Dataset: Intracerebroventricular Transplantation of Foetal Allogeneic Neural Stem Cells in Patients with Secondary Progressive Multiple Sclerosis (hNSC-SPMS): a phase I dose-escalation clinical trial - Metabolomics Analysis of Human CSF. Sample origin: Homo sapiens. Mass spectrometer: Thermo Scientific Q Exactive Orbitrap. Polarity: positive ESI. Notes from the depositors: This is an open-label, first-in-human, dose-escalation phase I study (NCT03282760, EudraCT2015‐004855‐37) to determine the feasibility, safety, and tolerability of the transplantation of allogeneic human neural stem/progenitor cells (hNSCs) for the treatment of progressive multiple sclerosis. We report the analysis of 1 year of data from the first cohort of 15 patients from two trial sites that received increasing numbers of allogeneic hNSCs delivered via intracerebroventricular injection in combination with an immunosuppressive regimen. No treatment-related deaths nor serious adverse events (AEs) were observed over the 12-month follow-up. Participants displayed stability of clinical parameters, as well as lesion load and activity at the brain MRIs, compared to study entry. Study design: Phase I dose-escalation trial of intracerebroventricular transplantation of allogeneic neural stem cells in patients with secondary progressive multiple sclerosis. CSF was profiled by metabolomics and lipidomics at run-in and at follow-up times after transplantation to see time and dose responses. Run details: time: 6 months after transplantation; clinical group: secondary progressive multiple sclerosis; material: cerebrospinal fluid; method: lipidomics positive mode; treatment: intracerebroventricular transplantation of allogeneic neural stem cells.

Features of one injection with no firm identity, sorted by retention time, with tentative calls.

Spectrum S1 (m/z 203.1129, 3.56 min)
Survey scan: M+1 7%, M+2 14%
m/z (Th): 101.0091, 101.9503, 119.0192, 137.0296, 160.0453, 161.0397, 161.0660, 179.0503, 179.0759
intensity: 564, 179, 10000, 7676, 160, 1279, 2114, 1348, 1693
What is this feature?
Likely magnesium adduct ion: MgC8H19O4+.

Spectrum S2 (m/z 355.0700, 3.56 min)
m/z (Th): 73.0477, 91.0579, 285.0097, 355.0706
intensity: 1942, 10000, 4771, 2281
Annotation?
Likely siloxane background ion.

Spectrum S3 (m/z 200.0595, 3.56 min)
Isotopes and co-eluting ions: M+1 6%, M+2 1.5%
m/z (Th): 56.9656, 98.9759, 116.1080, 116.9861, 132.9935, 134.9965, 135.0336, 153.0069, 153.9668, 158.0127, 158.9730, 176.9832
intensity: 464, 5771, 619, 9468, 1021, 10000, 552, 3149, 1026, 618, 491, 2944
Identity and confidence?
Likely calcium adduct ion: CaC8H13N2Na+.

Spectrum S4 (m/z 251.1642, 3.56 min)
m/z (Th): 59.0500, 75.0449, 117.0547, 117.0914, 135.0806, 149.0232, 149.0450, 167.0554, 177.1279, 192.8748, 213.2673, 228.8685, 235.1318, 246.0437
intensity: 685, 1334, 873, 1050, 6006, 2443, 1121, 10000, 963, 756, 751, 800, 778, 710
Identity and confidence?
Best ion formula, uncertain: C15H23O3+. Some main peaks are unassigned, so the spectrum may be mixed. The spectrum may be mixed.

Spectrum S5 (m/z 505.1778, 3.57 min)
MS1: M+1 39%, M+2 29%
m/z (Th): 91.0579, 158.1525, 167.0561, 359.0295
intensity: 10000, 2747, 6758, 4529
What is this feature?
Likely siloxane background ion.

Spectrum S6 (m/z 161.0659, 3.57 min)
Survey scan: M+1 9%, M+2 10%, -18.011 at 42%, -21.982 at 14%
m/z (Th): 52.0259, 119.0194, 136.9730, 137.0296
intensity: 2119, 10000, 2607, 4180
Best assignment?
Likely magnesium adduct ion: MgC5H13O4+.

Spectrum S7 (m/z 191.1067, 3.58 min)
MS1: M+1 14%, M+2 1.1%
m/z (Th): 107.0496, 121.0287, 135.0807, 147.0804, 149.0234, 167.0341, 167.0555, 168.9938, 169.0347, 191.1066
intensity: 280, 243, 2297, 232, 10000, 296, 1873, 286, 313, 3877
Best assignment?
The ion is C12H15O2+. Another ion of the same compound would help confirm this. Some main peaks are unassigned, so the spectrum may be mixed.

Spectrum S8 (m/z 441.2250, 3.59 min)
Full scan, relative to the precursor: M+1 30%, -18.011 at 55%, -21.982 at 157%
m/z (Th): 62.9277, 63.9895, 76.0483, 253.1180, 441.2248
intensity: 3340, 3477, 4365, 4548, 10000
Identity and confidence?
The ion is C24H34NaO6+. Another ion of the same compound would help confirm this.

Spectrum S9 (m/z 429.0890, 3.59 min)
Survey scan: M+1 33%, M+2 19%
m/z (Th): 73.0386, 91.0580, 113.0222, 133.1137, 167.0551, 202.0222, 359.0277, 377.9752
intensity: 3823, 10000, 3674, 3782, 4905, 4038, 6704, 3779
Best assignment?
Likely siloxane background ion. A better scan would help confirm this.

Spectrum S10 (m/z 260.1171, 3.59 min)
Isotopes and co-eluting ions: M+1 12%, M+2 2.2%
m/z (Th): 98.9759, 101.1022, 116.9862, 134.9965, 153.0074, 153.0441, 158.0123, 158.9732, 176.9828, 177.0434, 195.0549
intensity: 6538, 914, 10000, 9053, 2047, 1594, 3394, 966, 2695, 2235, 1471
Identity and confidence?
Likely calcium adduct ion: CaC10H22NO4+.

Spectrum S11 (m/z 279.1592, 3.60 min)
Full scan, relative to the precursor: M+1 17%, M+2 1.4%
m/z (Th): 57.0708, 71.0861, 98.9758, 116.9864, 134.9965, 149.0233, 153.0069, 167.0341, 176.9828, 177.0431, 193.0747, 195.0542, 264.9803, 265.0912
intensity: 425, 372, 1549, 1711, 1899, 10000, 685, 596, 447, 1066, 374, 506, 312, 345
ann: C4H9+, -, -, -, -, C8H5O3+, -, C8H7O4+, -, -, -, -, -, -
What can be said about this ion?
[M+H]+ of C16H22O4; best candidate, uncertain: MEHP, CCCCC(CC)COC(=O)c1ccccc1C(=O)O. Class: Benzene and substituted derivatives.
Ranked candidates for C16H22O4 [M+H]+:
MEHP, CCCCC(CC)COC(=O)c1ccccc1C(=O)O (0.55)
Dibutyl phthalate, CCCCOC(=O)c1ccccc1C(=O)OCCCC (0.08)
Octyl hydrogen phthalate, CCCCCCCCOC(=O)c1ccccc1C(=O)O (0.06)
Diisobutyl phthalate, CC(C)COC(=O)c1ccccc1C(=O)OCC(C)C (0.04)
not listed (0.27)

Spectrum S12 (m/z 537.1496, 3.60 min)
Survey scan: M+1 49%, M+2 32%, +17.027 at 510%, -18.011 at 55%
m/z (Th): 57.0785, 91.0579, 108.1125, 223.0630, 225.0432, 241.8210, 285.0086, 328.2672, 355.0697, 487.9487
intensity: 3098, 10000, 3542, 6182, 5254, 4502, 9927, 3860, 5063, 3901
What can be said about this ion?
Likely siloxane background ion.

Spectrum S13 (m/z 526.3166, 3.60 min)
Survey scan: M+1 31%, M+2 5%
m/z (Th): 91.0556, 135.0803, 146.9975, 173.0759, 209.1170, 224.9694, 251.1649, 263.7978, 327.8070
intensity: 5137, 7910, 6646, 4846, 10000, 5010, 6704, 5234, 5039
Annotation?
The ion is C31H44NO6+. A better scan would help confirm this.

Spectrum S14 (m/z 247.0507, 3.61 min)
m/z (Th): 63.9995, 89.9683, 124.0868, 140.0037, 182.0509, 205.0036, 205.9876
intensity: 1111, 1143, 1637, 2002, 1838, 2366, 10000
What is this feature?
Likely inorganic or metal-containing ion. A better scan would help confirm this.

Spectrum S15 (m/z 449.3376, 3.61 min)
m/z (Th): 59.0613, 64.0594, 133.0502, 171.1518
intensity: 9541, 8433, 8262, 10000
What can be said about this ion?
Best ion formula, uncertain: C26H45N2O4+. A better scan would help confirm this. Some main peaks are unassigned, so the spectrum may be mixed. The spectrum may be mixed.

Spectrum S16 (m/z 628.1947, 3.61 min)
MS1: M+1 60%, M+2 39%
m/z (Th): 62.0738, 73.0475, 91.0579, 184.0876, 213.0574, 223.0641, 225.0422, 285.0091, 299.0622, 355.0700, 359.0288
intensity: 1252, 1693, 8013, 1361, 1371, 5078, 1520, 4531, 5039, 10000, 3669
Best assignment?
Likely siloxane background ion.

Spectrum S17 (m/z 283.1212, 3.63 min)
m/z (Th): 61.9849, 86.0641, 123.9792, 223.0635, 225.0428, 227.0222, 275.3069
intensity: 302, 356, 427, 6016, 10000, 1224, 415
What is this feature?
Likely siloxane background ion.

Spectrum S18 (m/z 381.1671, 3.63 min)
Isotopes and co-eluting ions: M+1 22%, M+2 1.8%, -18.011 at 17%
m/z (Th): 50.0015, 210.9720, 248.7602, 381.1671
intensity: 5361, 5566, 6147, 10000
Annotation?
The ion is C21H26NaO5+. Another ion of the same compound would help confirm this. Some main peaks are unassigned, so the spectrum may be mixed.

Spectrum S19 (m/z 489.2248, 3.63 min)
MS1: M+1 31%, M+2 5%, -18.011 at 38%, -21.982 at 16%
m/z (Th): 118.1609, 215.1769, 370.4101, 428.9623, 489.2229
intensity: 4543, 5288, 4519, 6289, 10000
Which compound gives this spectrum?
The ion is C28H34NaO6+. Another ion of the same compound would help confirm this. Some main peaks are unassigned, so the spectrum may be mixed.
